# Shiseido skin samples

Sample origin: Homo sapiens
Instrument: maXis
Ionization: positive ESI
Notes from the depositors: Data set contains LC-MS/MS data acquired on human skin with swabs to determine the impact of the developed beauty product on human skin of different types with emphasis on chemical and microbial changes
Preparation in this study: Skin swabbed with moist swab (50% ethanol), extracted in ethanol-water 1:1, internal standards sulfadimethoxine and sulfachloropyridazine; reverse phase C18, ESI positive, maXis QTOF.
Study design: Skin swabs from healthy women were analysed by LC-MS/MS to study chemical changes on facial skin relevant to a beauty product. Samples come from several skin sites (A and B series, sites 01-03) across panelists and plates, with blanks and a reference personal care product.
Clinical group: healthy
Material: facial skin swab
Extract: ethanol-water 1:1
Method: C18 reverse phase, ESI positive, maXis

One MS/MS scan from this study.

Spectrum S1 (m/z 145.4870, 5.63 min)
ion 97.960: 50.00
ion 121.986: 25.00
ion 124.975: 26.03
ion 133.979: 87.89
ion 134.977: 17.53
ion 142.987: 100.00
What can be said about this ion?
Reads as inorganic or metal-containing ion. This scan alone may not settle the call.
